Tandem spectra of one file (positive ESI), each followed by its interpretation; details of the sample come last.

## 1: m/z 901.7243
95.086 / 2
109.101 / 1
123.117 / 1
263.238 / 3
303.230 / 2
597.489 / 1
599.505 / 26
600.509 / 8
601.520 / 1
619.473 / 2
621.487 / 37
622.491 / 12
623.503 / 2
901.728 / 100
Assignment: Tentative composition C57H98NaO6+. tR 26.9 min.
Peaks:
- 901.728 precursor
- 599.505 C39H67O4+
- 303.230 C18H32NaO2+
- 263.238 C18H31O+
- 95.086 C7H11+

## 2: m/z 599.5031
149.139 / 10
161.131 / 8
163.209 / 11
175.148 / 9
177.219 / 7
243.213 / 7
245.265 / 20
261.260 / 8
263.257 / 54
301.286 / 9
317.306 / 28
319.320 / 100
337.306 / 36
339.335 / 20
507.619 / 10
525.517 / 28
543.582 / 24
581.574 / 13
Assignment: Tentative composition C39H67O4+. tR 26.9 min.

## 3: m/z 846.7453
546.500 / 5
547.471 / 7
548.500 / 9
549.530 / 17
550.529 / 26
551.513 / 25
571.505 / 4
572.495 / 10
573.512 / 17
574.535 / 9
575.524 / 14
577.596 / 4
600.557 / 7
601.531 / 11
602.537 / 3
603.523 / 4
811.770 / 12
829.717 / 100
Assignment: Tentative composition C53H98NO6+. The selected precursor is its M+2 isotope peak. tR 26.9 min.

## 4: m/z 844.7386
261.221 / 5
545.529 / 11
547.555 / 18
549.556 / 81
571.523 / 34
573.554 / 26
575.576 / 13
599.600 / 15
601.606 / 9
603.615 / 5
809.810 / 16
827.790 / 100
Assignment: The ion is C53H98NO6+. This scan alone may not settle the call. tR 27.0 min.

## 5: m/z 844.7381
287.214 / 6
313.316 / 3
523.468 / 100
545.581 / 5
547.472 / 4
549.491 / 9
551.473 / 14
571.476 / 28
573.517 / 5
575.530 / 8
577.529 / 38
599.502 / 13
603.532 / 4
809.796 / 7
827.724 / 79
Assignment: Tentative composition C53H98NO6+. This scan alone may not settle the call. tR 27.1 min.

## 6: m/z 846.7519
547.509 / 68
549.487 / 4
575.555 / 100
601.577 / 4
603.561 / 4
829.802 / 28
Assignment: Tentative composition C53H100NO6+. This scan alone may not settle the call. Much of the strong signal is not assigned to this ion. tR 27.2 min.

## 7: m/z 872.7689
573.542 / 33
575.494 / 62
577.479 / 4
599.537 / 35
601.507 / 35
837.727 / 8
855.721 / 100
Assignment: Tentative composition C55H102NO6+. tR 27.3 min.

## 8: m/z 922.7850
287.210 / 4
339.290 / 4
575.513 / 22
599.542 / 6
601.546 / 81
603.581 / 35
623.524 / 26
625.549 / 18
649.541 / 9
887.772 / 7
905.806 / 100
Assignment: The ion is C59H104NO6+. tR 27.3 min.

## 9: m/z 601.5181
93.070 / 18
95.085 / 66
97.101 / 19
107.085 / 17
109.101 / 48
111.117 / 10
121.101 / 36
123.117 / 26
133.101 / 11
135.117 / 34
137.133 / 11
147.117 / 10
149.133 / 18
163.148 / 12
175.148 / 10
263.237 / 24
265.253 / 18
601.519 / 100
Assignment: C39H69O4+; most likely C39H70O5 as [M+H-H2O]+. No structure assigned. tR 27.3 min.
Peaks:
- 601.519 precursor
- 265.253 C18H33O+
- 263.237 C18H31O+
- 175.148 C13H19+
- 163.148 C12H19+
- 149.133 C11H17+
- 147.117 C11H15+
- 137.133 C10H17+
- 135.117 C10H15+
- 133.101 C10H13+
- 123.117 C9H15+
- 121.101 C9H13+
- 111.117 C8H15+
- 109.101 C8H13+
- 107.085 C8H11+
- 97.101 C7H13+
- 95.085 C7H11+
- 93.070 C7H9+

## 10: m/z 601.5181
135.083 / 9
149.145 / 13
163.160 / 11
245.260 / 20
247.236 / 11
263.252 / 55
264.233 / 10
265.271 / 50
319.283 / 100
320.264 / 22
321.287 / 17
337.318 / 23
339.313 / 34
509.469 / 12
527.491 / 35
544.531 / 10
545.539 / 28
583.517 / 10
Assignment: Tentative composition C39H69O4+. This scan alone may not settle the call. tR 27.3 min.

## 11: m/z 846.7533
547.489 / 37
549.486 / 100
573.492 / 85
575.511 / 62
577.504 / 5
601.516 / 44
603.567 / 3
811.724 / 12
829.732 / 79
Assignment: The ion is C53H100NO6+. This scan alone may not settle the call. tR 27.3 min.

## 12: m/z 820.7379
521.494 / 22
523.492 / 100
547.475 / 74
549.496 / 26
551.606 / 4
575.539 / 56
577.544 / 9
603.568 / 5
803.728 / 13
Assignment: Tentative composition C51H98NO6+. tR 27.3 min.
Peaks:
- 575.539 C38H71O3+
- 547.475 C35H63O4+
- 521.494 C34H65O3+

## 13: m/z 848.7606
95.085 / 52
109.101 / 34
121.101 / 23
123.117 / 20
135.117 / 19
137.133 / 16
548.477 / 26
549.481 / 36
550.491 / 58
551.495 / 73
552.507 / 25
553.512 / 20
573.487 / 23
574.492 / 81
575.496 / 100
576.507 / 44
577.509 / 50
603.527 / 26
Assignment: The ion is C53H100NO6+. The selected precursor is its M+2 isotope peak. tR 27.4 min.

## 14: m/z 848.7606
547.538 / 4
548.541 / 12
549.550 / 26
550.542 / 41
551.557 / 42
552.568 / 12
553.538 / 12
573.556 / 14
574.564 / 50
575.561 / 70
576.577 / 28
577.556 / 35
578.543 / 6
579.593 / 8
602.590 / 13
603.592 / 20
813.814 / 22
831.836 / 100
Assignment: The ion is C53H100NO6+. The selected precursor is its M+2 isotope peak. tR 27.4 min.

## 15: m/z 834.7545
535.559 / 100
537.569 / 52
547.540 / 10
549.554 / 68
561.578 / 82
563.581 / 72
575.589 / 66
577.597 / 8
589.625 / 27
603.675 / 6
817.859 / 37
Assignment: The ion is C52H100NO6+. This scan alone may not settle the call. tR 27.5 min.

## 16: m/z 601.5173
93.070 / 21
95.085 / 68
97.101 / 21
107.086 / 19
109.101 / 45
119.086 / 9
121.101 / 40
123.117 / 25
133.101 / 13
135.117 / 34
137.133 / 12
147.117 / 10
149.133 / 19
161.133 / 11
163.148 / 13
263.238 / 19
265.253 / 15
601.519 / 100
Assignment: C39H69O4+; most likely C39H70O5 as [M+H-H2O]+. No structure assigned. tR 27.5 min.
Peaks:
- 601.519 precursor
- 265.253 C18H33O+
- 263.238 C18H31O+
- 163.148 C12H19+
- 161.133 C12H17+
- 149.133 C11H17+
- 147.117 C11H15+
- 137.133 C10H17+
- 135.117 C10H15+
- 133.101 C10H13+
- 123.117 C9H15+
- 121.101 C9H13+
- 119.086 C9H11+
- 109.101 C8H13+
- 107.086 C8H11+
- 97.101 C7H13+
- 95.085 C7H11+
- 93.070 C7H9+

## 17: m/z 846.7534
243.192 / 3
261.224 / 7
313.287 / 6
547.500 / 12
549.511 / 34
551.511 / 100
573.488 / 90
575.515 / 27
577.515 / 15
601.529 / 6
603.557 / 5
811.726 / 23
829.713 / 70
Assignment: The ion is C53H100NO6+. This scan alone may not settle the call. tR 27.5 min.

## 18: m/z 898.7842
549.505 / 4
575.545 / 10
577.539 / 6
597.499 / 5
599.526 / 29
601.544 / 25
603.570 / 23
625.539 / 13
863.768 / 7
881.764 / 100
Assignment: Tentative composition C57H104NO6+. tR 27.5 min.
Peaks:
- 625.539 C38H73O6+
- 603.570 C40H75O3+
- 601.544 C39H71NO3+•
- 599.526 C36H71O6+
- 575.545 C41H69N+•

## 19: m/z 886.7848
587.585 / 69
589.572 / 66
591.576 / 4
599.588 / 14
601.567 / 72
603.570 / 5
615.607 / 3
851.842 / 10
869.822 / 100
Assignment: The ion is C56H104NO6+. This scan alone may not settle the call. tR 27.5 min.

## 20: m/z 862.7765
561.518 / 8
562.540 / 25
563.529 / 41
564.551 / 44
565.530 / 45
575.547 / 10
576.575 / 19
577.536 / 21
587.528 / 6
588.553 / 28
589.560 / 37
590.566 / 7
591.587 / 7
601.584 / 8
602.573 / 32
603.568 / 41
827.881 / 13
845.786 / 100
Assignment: Tentative composition C54H102NO6+. The selected precursor is its M+2 isotope peak. tR 27.6 min.

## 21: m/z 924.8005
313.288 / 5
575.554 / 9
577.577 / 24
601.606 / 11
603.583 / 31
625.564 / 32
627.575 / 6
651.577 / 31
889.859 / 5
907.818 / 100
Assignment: Tentative composition C59H106NO6+. This scan alone may not settle the call. tR 27.6 min.

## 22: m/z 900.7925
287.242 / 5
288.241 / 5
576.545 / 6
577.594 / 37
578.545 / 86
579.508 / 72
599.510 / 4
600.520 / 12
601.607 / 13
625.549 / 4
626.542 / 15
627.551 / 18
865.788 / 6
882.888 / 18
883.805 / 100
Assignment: The ion is C57H104NO6+. The selected precursor is its M+2 isotope peak. tR 27.6 min.

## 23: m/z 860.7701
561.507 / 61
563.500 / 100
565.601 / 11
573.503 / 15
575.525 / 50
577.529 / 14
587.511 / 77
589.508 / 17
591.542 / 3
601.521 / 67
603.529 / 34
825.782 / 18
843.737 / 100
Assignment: The ion is C54H102NO6+. tR 27.7 min.

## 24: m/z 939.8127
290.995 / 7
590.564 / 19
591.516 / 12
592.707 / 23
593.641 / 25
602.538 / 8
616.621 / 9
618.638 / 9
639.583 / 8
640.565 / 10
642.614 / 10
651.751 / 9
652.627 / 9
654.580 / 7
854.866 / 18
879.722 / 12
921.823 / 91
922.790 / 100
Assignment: Tentative composition C59H107N2O6+. This ion alone may not settle the call. tR 27.7 min.

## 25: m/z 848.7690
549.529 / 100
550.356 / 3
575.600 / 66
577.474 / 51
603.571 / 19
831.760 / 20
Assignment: Tentative composition C53H102NO6+. tR 27.7 min.

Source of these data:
Instrument: LTQ Velos ETD
Run type: pooled QC
Method: LC-MS/MS lipidomics positive mode
Data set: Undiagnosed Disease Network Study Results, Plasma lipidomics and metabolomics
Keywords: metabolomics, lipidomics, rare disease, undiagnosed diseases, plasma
